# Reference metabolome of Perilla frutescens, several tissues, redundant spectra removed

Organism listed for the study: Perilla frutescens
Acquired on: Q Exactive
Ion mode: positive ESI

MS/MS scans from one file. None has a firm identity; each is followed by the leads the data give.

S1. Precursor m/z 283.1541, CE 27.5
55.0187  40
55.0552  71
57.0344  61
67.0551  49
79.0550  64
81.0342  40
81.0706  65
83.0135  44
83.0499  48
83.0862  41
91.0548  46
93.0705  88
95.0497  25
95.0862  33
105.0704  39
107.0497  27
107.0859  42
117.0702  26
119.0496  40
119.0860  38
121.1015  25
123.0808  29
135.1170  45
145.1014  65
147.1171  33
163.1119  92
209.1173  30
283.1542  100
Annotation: Likely formula C15H22O5 ([M+H]+, ion C15H23O5+).
Annotated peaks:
  55.0187: C3H3O+
  55.0552: C4H7+
  57.0344: C3H5O+
  67.0551: C5H7+
  79.0550: C6H7+
  81.0342: C5H5O+
  81.0706: C6H9+
  83.0135: C4H3O2+
  83.0499: C5H7O+
  83.0862: C6H11+
  91.0548: C7H7+
  93.0705: C7H9+
  95.0497: C6H7O+
  95.0862: C7H11+
  105.0704: C8H9+
  107.0497: C7H7O+
  107.0859: C8H11+
  117.0702: C9H9+
  119.0496: C8H7O+
  119.0860: C9H11+
  121.1015: C9H13+
  123.0808: C8H11O+
  135.1170: C10H15+
  145.1014: C11H13+
  147.1171: C11H15+
  163.1119: C11H15O+
  209.1173: C12H17O3+
  283.1542: precursor

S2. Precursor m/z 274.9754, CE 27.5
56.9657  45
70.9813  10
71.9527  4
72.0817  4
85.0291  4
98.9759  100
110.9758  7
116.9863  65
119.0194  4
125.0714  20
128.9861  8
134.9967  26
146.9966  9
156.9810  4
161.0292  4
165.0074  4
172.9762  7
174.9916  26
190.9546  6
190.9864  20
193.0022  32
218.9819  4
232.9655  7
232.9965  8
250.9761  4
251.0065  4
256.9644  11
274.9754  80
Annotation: Likely inorganic or metal-containing ion.

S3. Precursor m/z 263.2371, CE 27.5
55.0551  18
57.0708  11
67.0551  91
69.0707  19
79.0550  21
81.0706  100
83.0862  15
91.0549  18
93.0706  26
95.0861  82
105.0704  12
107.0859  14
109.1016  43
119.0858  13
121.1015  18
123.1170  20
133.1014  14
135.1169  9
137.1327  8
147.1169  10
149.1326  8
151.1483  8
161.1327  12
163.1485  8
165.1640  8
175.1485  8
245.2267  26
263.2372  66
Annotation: Composition C18H31O+; not identified further. Likely class: Fatty Acyls.
Annotated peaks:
  55.0551: C4H7+
  57.0708: C4H9+
  67.0551: C5H7+
  69.0707: C5H9+
  79.0550: C6H7+
  81.0706: C6H9+
  83.0862: C6H11+
  91.0549: C7H7+
  93.0706: C7H9+
  95.0861: C7H11+
  105.0704: C8H9+
  107.0859: C8H11+
  109.1016: C8H13+
  119.0858: C9H11+
  121.1015: C9H13+
  123.1170: C9H15+
  133.1014: C10H13+
  135.1169: C10H15+
  137.1327: C10H17+
  147.1169: C11H15+
  149.1326: C11H17+
  151.1483: C11H19+
  161.1327: C12H17+
  163.1485: C12H19+
  165.1640: C12H21+
  175.1485: C13H19+
  245.2267: C18H29+
  263.2372: precursor

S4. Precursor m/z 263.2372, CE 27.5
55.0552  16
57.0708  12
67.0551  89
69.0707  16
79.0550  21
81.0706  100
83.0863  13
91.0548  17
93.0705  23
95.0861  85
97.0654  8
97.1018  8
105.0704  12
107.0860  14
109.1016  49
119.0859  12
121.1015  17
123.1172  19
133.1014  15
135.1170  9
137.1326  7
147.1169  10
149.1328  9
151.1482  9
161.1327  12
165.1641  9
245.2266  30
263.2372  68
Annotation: Composition C18H31O+; not identified further.
Annotated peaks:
  55.0552: C4H7+
  57.0708: C4H9+
  67.0551: C5H7+
  69.0707: C5H9+
  79.0550: C6H7+
  81.0706: C6H9+
  83.0863: C6H11+
  91.0548: C7H7+
  93.0705: C7H9+
  95.0861: C7H11+
  97.0654: C6H9O+
  97.1018: C7H13+
  105.0704: C8H9+
  107.0860: C8H11+
  109.1016: C8H13+
  119.0859: C9H11+
  121.1015: C9H13+
  123.1172: C9H15+
  133.1014: C10H13+
  135.1170: C10H15+
  137.1326: C10H17+
  147.1169: C11H15+
  149.1328: C11H17+
  151.1482: C11H19+
  161.1327: C12H17+
  165.1641: C12H21+
  245.2266: C18H29+
  263.2372: precursor

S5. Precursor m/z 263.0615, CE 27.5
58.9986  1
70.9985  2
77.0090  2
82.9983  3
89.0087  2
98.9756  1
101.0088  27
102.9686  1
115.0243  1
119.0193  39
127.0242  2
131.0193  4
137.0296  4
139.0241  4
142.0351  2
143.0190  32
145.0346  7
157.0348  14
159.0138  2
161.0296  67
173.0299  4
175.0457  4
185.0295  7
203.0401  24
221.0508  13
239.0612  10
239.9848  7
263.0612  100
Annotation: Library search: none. No confident formula. Losses from the precursor: C2H2O to 221.0508, C2H4O2 to 203.0401, C6H10O5 to 101.0088.

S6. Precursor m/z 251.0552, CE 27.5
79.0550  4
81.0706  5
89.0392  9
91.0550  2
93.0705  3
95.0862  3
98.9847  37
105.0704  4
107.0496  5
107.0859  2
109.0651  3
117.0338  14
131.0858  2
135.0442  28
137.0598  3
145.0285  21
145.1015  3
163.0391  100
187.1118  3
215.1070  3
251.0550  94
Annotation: Likely formula C12H10O6 ([M+H]+, ion C12H11O6+).
Possible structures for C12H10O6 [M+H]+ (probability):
  O=C(C=Cc1ccc(O)c(O)c1)C=C(O)C(=O)O 0.21
  other 0.79
Annotated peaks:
  79.0550: C6H7+
  89.0392: C7H5+
  107.0496: C7H7O+
  117.0338: C8H5O+
  135.0442: C8H7O2+
  145.0285: C9H5O2+
  163.0391: C9H7O3+
  251.0550: precursor

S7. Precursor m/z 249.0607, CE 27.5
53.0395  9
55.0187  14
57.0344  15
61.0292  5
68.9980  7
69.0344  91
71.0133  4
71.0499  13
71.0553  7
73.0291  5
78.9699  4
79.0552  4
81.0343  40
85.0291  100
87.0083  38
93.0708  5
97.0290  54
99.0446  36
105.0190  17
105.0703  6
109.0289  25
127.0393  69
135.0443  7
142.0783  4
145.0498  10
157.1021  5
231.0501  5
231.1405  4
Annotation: [M+H-H2O]+ of C9H14O9; a weak lead is O=C(O)CC(=O)OCC1OC(O)C(O)C(O)C1O or something close to it.
Possible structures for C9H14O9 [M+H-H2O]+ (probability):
  O=C(O)CC(=O)OCC1OC(O)C(O)C(O)C1O 0.53
  O=CC(O)C(O)C(O)C(O)COC(=O)CC(=O)O 0.04
  other 0.43
Annotated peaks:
  53.0395: C4H5+
  55.0187: C3H3O+
  57.0344: C3H5O+
  61.0292: C2H5O2+
  68.9980: C3HO2+
  69.0344: C4H5O+
  71.0499: C4H7O+
  73.0291: C3H5O2+
  79.0552: C6H7+
  81.0343: C5H5O+
  85.0291: C4H5O2+
  87.0083: C3H3O3+
  93.0708: C7H9+
  97.0290: C5H5O2+
  99.0446: C5H7O2+
  105.0190: C3H5O4+
  109.0289: C6H5O2+
  127.0393: C6H7O3+
  135.0443: C8H7O2+
  145.0498: C6H9O4+
  231.0501: C9H11O7+

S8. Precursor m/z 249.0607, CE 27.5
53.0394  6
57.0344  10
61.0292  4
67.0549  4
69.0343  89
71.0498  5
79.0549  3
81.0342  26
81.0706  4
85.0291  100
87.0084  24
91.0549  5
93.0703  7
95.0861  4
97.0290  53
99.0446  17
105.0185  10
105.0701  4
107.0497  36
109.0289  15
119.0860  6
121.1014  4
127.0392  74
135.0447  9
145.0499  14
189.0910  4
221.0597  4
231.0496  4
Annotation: [M+H-H2O]+ of C9H14O9; a weak lead is O=C(O)CC(=O)OCC1OC(O)C(O)C(O)C1O or something close to it.
Possible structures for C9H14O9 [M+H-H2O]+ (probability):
  O=C(O)CC(=O)OCC1OC(O)C(O)C(O)C1O 0.52
  O=CC(O)C(O)C(O)C(O)COC(=O)CC(=O)O 0.04
  other 0.44
Annotated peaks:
  53.0394: C4H5+
  57.0344: C3H5O+
  61.0292: C2H5O2+
  69.0343: C4H5O+
  71.0498: C4H7O+
  81.0342: C5H5O+
  85.0291: C4H5O2+
  87.0084: C3H3O3+
  91.0549: C7H7+
  93.0703: C7H9+
  97.0290: C5H5O2+
  99.0446: C5H7O2+
  105.0185: C3H5O4+
  107.0497: C7H7O+
  109.0289: C6H5O2+
  127.0392: C6H7O3+
  135.0447: C8H7O2+
  145.0499: C6H9O4+
  231.0496: C9H11O7+

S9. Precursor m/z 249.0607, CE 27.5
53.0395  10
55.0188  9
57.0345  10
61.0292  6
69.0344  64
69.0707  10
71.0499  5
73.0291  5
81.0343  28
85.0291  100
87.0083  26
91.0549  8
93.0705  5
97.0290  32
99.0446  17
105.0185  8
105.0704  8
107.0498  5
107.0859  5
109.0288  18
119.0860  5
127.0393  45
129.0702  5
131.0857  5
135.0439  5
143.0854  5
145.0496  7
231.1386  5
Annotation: [M+H-H2O]+ of C9H14O9; a weak lead is O=C(O)CC(=O)OCC1OC(O)C(O)C(O)C1O or something close to it.
Possible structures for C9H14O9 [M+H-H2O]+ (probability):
  O=C(O)CC(=O)OCC1OC(O)C(O)C(O)C1O 0.51
  O=CC(O)C(O)C(O)C(O)COC(=O)CC(=O)O 0.04
  other 0.45
Annotated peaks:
  53.0395: C4H5+
  55.0188: C3H3O+
  57.0345: C3H5O+
  61.0292: C2H5O2+
  69.0344: C4H5O+
  69.0707: C5H9+
  71.0499: C4H7O+
  73.0291: C3H5O2+
  81.0343: C5H5O+
  85.0291: C4H5O2+
  87.0083: C3H3O3+
  91.0549: C7H7+
  93.0705: C7H9+
  97.0290: C5H5O2+
  99.0446: C5H7O2+
  105.0185: C3H5O4+
  107.0498: C7H7O+
  109.0288: C6H5O2+
  127.0393: C6H7O3+
  135.0439: C8H7O2+
  145.0496: C6H9O4+

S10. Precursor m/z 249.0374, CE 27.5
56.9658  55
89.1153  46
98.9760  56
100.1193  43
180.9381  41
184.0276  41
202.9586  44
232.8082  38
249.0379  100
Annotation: Likely inorganic or metal-containing ion.

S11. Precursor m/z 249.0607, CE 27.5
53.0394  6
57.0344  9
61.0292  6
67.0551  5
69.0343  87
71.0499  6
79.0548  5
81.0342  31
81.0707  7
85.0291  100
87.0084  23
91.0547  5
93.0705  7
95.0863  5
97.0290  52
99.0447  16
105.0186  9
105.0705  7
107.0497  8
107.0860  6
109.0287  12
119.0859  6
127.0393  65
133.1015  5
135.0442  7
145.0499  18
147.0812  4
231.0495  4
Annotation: [M+H-H2O]+ of C9H14O9; a weak lead is O=C(O)CC(=O)OCC1OC(O)C(O)C(O)C1O or something close to it.
Possible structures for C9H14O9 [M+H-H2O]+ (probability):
  O=C(O)CC(=O)OCC1OC(O)C(O)C(O)C1O 0.51
  O=CC(O)C(O)C(O)C(O)COC(=O)CC(=O)O 0.04
  other 0.45
Annotated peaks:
  53.0394: C4H5+
  57.0344: C3H5O+
  61.0292: C2H5O2+
  67.0551: C5H7+
  69.0343: C4H5O+
  71.0499: C4H7O+
  79.0548: C6H7+
  81.0342: C5H5O+
  81.0707: C6H9+
  85.0291: C4H5O2+
  87.0084: C3H3O3+
  91.0547: C7H7+
  93.0705: C7H9+
  97.0290: C5H5O2+
  99.0447: C5H7O2+
  105.0186: C3H5O4+
  107.0497: C7H7O+
  109.0287: C6H5O2+
  127.0393: C6H7O3+
  135.0442: C8H7O2+
  145.0499: C6H9O4+

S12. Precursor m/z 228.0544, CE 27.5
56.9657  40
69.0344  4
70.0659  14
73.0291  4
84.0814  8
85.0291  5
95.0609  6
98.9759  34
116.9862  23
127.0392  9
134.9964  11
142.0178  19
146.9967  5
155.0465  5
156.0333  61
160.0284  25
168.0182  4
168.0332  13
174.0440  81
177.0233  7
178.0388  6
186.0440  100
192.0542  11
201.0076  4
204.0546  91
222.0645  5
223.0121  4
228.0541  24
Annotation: Reads as calcium adduct ion (CaC8H14NO4+).

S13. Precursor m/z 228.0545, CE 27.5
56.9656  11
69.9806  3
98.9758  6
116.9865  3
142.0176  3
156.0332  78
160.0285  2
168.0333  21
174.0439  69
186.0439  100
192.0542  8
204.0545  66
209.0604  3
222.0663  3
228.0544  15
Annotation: Reads as calcium adduct ion (CaC8H14NO4+).

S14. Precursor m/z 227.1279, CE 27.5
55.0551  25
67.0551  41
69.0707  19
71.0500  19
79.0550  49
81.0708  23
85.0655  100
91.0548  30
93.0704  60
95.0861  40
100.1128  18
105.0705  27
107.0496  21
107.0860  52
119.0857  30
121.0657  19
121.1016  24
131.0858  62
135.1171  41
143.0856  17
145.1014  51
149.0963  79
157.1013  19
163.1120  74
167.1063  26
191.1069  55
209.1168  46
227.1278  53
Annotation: Likely 12-hydroxyjasmonic acid, O=C(O)CC1CCC(=O)C1CC=CCCO (C12H18O4, [M+H]+). Likely class: Fatty Acyls.
Possible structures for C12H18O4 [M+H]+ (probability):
  12-hydroxyjasmonic acid, O=C(O)CC1CCC(=O)C1CC=CCCO 0.86
  5-[2-(5-acetyloxolan-2-yl)ethyl]oxolan-2-one, CC(=O)C1CCC(CCC2CCC(=O)O2)O1 0.03
  other 0.11
Annotated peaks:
  55.0551: C4H7+
  67.0551: C5H7+
  69.0707: C5H9+
  71.0500: C4H7O+
  79.0550: C6H7+
  81.0708: C6H9+
  85.0655: C5H9O+
  91.0548: C7H7+
  93.0704: C7H9+
  95.0861: C7H11+
  105.0705: C8H9+
  107.0496: C7H7O+
  107.0860: C8H11+
  119.0857: C9H11+
  121.0657: C8H9O+
  121.1016: C9H13+
  131.0858: C10H11+
  135.1171: C10H15+
  143.0856: C11H11+
  145.1014: C11H13+
  149.0963: C10H13O+
  163.1120: C11H15O+
  167.1063: C10H15O2+
  191.1069: C12H15O2+
  209.1168: C12H17O3+
  227.1278: precursor

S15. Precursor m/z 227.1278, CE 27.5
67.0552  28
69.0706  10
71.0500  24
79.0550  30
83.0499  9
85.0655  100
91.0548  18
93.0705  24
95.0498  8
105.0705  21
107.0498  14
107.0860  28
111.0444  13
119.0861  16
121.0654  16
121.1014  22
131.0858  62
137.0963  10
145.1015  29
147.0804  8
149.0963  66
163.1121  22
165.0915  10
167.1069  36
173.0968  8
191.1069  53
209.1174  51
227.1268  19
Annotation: Likely 12-hydroxyjasmonic acid, O=C(O)CC1CCC(=O)C1CC=CCCO (C12H18O4, [M+H]+).
Possible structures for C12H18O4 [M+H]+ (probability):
  12-hydroxyjasmonic acid, O=C(O)CC1CCC(=O)C1CC=CCCO 0.88
  5-[2-(5-acetyloxolan-2-yl)ethyl]oxolan-2-one, CC(=O)C1CCC(CCC2CCC(=O)O2)O1 0.03
  other 0.09
Annotated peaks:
  67.0552: C5H7+
  69.0706: C5H9+
  71.0500: C4H7O+
  79.0550: C6H7+
  83.0499: C5H7O+
  85.0655: C5H9O+
  91.0548: C7H7+
  93.0705: C7H9+
  95.0498: C6H7O+
  105.0705: C8H9+
  107.0498: C7H7O+
  107.0860: C8H11+
  111.0444: C6H7O2+
  119.0861: C9H11+
  121.0654: C8H9O+
  121.1014: C9H13+
  131.0858: C10H11+
  137.0963: C9H13O+
  145.1015: C11H13+
  147.0804: C10H11O+
  149.0963: C10H13O+
  163.1121: C11H15O+
  165.0915: C10H13O2+
  167.1069: C10H15O2+
  173.0968: C12H13O+
  191.1069: C12H15O2+
  209.1174: C12H17O3+
  227.1268: precursor

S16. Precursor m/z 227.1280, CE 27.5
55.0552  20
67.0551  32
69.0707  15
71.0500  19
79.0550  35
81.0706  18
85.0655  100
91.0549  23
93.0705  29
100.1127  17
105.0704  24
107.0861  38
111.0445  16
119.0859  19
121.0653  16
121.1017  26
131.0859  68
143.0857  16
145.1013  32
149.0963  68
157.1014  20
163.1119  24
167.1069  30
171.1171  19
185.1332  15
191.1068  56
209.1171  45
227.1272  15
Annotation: Likely 12-hydroxyjasmonic acid, O=C(O)CC1CCC(=O)C1CC=CCCO (C12H18O4, [M+H]+).
Possible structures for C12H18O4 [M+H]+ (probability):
  12-hydroxyjasmonic acid, O=C(O)CC1CCC(=O)C1CC=CCCO 0.86
  5-[2-(5-acetyloxolan-2-yl)ethyl]oxolan-2-one, CC(=O)C1CCC(CCC2CCC(=O)O2)O1 0.03
  other 0.11
Annotated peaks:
  55.0552: C4H7+
  67.0551: C5H7+
  69.0707: C5H9+
  71.0500: C4H7O+
  79.0550: C6H7+
  81.0706: C6H9+
  85.0655: C5H9O+
  91.0549: C7H7+
  93.0705: C7H9+
  105.0704: C8H9+
  107.0861: C8H11+
  111.0445: C6H7O2+
  119.0859: C9H11+
  121.0653: C8H9O+
  121.1017: C9H13+
  131.0859: C10H11+
  143.0857: C11H11+
  145.1013: C11H13+
  149.0963: C10H13O+
  163.1119: C11H15O+
  167.1069: C10H15O2+
  191.1068: C12H15O2+
  209.1171: C12H17O3+
  227.1272: precursor

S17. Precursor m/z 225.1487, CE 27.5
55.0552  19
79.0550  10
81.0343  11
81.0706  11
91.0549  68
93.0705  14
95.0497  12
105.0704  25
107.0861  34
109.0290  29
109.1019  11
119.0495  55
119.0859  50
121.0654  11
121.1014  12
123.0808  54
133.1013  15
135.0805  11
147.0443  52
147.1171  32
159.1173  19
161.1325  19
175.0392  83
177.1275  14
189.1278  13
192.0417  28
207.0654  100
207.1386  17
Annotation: Likely formula C13H20O3 ([M+H]+, ion C13H21O3+).
Annotated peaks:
  55.0552: C4H7+
  79.0550: C6H7+
  81.0343: C5H5O+
  81.0706: C6H9+
  91.0549: C7H7+
  93.0705: C7H9+
  95.0497: C6H7O+
  105.0704: C8H9+
  107.0861: C8H11+
  109.0290: C6H5O2+
  109.1019: C8H13+
  119.0495: C8H7O+
  119.0859: C9H11+
  121.0654: C8H9O+
  121.1014: C9H13+
  123.0808: C8H11O+
  133.1013: C10H13+
  135.0805: C9H11O+
  147.1171: C11H15+
  159.1173: C12H15+
  161.1325: C12H17+
  177.1275: C12H17O+
  189.1278: C13H17O+
  207.1386: C13H19O2+

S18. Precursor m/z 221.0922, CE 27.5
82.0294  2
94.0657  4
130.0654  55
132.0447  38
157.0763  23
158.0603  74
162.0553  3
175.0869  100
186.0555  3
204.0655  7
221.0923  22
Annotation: Tentatively Oxindolylalanine, NC(CC1C(=O)Nc2ccccc21)C(=O)O (C11H12N2O3, [M+H]+). Likely class: Indoles and derivatives.
Possible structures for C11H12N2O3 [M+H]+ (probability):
  Oxindolylalanine, NC(CC1C(=O)Nc2ccccc21)C(=O)O 0.64
  O=C(O)C1CC2c3ccccc3NOC2N1 0.04
  2-(3-amino-2-oxo-3,4-dihydro-1H-quinolin-4-yl)acetic acid, NC1C(=O)Nc2ccccc2C1CC(=O)O 0.04
  O=C(O)C1CC2(O)c3ccccc3NC2N1 0.03
  other 0.25
Annotated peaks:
  94.0657: C6H8N+
  130.0654: C9H8N+
  132.0447: C8H6NO+
  157.0763: C10H9N2+
  158.0603: C10H8NO+
  175.0869: C10H11N2O+
  204.0655: C11H10NO3+
  221.0923: precursor

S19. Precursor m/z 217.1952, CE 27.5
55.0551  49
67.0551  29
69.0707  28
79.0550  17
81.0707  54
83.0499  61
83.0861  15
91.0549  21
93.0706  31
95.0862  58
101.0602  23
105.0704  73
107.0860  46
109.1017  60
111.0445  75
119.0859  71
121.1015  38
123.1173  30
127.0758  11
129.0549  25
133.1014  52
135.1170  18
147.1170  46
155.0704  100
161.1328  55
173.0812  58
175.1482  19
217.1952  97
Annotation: Best ion formula, uncertain: C16H25+.
Annotated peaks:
  55.0551: C4H7+
  67.0551: C5H7+
  69.0707: C5H9+
  79.0550: C6H7+
  81.0707: C6H9+
  83.0861: C6H11+
  91.0549: C7H7+
  93.0706: C7H9+
  95.0862: C7H11+
  105.0704: C8H9+
  107.0860: C8H11+
  109.1017: C8H13+
  119.0859: C9H11+
  121.1015: C9H13+
  123.1173: C9H15+
  133.1014: C10H13+
  135.1170: C10H15+
  147.1170: C11H15+
  161.1328: C12H17+
  175.1482: C13H19+
  217.1952: precursor
